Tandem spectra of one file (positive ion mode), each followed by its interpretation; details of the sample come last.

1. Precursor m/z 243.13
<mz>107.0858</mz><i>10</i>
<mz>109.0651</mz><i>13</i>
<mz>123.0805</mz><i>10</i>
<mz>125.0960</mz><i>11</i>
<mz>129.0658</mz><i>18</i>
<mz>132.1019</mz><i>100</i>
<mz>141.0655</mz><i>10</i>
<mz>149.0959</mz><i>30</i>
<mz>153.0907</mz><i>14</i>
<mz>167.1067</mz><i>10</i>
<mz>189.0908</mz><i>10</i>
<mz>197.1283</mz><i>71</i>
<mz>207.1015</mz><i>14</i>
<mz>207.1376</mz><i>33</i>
By mass alone: 167.1067 C10H15O2+, 132.1019 C6H14NO2+. Formula: undetermined. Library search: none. Elutes at 116 s.

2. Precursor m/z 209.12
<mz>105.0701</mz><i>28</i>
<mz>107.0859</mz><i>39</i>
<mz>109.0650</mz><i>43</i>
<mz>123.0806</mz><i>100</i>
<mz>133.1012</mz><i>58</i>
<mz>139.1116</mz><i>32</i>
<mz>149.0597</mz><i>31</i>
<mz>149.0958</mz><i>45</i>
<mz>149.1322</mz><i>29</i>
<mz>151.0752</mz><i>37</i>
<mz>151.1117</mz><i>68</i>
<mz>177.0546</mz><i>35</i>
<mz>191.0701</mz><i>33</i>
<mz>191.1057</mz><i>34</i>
Formula: undetermined. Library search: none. Elutes at 118 s.

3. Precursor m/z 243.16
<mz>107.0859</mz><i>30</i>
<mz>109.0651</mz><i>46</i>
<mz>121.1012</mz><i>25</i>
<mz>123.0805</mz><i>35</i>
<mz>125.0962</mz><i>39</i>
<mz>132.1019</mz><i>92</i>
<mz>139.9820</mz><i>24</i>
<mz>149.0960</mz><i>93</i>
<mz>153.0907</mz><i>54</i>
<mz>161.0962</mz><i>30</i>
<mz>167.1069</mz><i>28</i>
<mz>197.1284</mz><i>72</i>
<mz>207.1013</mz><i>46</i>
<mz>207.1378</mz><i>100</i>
By mass alone: 167.1069 C10H15O2+, 125.0962 C8H13O+, 123.0805 C8H11O+, 109.0651 C7H9O+, 107.0859 C8H11+. Formula: undetermined. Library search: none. Elutes at 117 s.

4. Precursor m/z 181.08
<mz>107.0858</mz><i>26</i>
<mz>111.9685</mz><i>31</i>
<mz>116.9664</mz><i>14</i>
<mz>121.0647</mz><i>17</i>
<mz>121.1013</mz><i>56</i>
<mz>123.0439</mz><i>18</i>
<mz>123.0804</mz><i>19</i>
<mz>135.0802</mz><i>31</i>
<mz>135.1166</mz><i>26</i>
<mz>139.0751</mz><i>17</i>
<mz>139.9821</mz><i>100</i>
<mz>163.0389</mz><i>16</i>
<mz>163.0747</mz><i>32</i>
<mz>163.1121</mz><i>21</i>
By mass alone: 107.0858 C8H11+. Formula: undetermined. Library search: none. Elutes at 114 s.

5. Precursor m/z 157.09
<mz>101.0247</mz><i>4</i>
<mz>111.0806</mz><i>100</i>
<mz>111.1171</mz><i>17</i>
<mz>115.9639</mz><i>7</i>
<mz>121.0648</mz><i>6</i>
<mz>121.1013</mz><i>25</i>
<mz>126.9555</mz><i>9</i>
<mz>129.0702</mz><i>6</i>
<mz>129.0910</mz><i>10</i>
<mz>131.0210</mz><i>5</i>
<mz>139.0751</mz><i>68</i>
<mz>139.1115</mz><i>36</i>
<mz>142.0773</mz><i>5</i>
By mass alone: 129.0702 C10H9+. Formula: undetermined. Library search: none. Elutes at 118 s.

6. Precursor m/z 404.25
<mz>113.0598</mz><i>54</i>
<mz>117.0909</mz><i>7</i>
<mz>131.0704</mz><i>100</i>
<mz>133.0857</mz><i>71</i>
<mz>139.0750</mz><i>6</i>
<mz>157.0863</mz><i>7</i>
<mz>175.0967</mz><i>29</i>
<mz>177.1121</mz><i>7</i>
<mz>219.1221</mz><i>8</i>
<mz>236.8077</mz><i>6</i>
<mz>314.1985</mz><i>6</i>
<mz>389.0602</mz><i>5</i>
By mass alone: 157.0863 C8H13O3+, 133.0857 C6H13O3+, 131.0704 C6H11O3+, 117.0909 C6H13O2+, 113.0598 C6H9O2+. Often a marker: 133.0857 (polyethylene glycol unit); isomers are possible. Formula: undetermined. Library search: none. Elutes at 115 s.

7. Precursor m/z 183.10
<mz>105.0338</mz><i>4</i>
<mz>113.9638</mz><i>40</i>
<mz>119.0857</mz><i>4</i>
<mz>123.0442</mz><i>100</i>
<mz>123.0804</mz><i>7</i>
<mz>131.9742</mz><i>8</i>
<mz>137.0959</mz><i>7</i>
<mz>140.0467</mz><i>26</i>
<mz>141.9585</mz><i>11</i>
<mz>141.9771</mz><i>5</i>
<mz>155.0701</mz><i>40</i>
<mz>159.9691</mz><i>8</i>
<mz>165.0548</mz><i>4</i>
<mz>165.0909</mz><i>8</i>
By mass alone: 155.0701 C8H11O3+, 137.0959 C9H13O+, 123.0804 C8H11O+, 123.0442 C7H7O2+. Formula: undetermined. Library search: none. Elutes at 119 s.

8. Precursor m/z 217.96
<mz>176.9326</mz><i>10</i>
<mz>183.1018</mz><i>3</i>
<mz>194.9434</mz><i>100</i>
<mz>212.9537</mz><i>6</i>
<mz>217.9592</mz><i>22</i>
Likely inorganic or metal-containing ion. Confidence 0.80. Elutes at 117 s.

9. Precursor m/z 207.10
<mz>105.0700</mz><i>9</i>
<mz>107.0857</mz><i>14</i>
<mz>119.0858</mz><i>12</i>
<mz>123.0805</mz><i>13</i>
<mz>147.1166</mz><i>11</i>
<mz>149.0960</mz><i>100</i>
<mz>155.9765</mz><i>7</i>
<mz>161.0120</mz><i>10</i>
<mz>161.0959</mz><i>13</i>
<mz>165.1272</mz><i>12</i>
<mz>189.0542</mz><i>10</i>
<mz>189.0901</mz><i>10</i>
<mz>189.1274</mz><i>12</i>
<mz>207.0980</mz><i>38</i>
By mass alone: 149.0960 C10H13O+, 147.1166 C11H15+, 123.0805 C8H11O+, 119.0858 C9H11+, 107.0857 C8H11+, 105.0700 C8H9+. Formula: undetermined. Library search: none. Elutes at 120 s.

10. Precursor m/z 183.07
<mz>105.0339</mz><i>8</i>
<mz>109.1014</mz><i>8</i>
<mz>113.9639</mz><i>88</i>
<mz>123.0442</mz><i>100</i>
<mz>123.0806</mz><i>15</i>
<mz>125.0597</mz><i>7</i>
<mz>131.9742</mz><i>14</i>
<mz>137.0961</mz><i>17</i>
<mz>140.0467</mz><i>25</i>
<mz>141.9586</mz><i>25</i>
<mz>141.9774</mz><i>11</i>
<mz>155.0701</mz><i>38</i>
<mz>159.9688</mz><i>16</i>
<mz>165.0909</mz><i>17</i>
By mass alone: 137.0961 C9H13O+, 123.0806 C8H11O+, 109.1014 C8H13+. Formula: undetermined. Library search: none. Elutes at 114 s.

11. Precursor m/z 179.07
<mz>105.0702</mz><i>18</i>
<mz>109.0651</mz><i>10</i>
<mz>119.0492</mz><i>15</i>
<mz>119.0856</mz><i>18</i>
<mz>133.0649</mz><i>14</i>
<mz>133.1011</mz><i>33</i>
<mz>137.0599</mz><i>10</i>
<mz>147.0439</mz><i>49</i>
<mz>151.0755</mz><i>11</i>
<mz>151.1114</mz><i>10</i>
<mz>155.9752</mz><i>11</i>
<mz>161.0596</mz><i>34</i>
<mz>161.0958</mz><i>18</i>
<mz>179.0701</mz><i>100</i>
By mass alone: 151.0755 C9H11O2+, 137.0599 C8H9O2+, 119.0856 C9H11+, 109.0651 C7H9O+, 105.0702 C8H9+. Formula: undetermined. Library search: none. Elutes at 120 s.

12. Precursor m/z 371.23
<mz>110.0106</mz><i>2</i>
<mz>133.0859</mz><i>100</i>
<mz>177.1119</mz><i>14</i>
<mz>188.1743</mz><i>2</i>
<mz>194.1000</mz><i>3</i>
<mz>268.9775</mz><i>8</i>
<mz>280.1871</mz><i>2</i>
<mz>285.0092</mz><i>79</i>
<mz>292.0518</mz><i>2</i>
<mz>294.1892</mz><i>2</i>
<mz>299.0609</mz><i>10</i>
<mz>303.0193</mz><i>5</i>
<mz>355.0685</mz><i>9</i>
Likely siloxane background ion. Confidence 0.95. Elutes at 119 s.

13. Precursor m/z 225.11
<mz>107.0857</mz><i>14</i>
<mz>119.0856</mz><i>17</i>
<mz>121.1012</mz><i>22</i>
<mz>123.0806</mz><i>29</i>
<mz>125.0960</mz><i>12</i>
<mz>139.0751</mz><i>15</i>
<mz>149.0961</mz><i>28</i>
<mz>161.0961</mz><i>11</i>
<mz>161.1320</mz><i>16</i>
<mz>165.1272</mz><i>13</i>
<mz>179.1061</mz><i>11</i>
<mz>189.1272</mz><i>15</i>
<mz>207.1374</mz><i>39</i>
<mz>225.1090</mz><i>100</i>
By mass alone: 165.1272 C11H17O+, 125.0960 C8H13O+. Formula: undetermined. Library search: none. Elutes at 119 s.

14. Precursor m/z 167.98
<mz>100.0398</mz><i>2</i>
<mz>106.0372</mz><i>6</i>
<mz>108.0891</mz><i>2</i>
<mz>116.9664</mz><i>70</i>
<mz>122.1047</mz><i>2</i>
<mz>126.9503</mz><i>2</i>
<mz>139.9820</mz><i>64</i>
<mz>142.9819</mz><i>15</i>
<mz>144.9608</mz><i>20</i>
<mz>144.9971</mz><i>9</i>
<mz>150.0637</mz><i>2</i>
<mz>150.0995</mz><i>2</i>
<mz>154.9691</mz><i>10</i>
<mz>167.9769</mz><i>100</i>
Likely inorganic or metal-containing ion. Confidence 0.80. Elutes at 114 s.

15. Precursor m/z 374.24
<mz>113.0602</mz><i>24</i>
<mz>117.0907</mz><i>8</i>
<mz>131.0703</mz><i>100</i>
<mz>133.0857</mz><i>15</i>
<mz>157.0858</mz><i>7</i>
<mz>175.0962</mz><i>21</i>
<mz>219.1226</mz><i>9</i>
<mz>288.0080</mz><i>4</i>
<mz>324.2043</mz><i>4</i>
By mass alone: 157.0858 C8H13O3+, 133.0857 C6H13O3+, 131.0703 C6H11O3+, 117.0907 C6H13O2+, 113.0602 C6H9O2+. Formula: undetermined. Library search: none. Elutes at 114 s.

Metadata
Organisms in the study include: Homo sapiens, Felis catus
Acquired on: qExactive
Run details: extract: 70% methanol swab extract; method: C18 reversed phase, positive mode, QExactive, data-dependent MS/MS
Dataset: Fermentation Festival Samples GNPS
